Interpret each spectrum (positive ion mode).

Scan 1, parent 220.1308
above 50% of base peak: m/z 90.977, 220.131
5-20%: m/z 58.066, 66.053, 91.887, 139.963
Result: Reads as inorganic or metal-containing ion. This scan alone may not settle the call. Estimated probability 0.78. RT 3.2 min.

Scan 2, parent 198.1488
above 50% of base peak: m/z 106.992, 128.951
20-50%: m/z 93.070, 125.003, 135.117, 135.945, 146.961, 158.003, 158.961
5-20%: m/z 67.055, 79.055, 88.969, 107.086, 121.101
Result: Ion formula probably C11H20NO2+. This scan alone may not settle the call. Much of the strong signal is not assigned to this ion. RT 3.2 min.

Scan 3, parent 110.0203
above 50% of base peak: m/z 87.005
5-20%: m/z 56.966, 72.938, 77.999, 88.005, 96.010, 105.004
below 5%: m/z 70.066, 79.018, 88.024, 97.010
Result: Reads as magnesium adduct ion (MgC2H4N3O+). This scan alone may not settle the call. Estimated probability 0.89. RT 3.1 min.

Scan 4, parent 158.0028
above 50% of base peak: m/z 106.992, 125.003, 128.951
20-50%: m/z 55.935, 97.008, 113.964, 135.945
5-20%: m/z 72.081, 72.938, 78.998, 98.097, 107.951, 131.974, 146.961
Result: Reads as iron adduct ion (FeC5H10O2+). This scan alone may not settle the call. Estimated probability 0.95. RT 3.0 min.

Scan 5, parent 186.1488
above 50% of base peak: m/z 67.055 [C5H7+], 81.070 [C6H9+]
20-50%: m/z 85.065 [C5H9O+], 123.117 [C9H15+], 133.101 [C10H13+]
5-20%: m/z 55.055 [C4H7+], 71.050 [C4H7O+], 82.074, 91.055 [C7H7+], 107.086 [C8H11+], 109.101 [C8H13+], 151.112 [C10H15O+], 163.940, 169.122 [C10H17O2+]
Result: C10H20NO2+; most likely C10H16O2 as [M+NH4]+. No structure assigned. Estimated probability 0.80. RT 3.0 min.

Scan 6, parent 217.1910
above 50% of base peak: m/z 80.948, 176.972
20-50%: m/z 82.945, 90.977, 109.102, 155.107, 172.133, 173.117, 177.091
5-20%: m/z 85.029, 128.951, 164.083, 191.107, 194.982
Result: Ion formula probably C11H25N2O2+. Another ion of the same compound would help confirm this. Much of the strong signal is not assigned to this ion. RT 2.9 min.

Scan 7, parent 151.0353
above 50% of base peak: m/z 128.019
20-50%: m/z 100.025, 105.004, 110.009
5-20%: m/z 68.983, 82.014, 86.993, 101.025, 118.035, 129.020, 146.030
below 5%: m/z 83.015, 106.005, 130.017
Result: Reads as magnesium adduct ion (MgC5H7N2O2+). Estimated probability 0.79. RT 2.9 min.

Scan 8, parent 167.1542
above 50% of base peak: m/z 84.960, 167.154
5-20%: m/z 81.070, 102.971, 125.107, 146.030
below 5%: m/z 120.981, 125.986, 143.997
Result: Ion formula probably C10H19N2+. This spectrum alone may not be enough to confirm it. Much of the strong signal is not assigned to this ion. RT 3.0 min.

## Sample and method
Instrument: Q Exactive
Study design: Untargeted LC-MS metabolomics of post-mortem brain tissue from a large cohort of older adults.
Run type: standard
Material: standard mix
Data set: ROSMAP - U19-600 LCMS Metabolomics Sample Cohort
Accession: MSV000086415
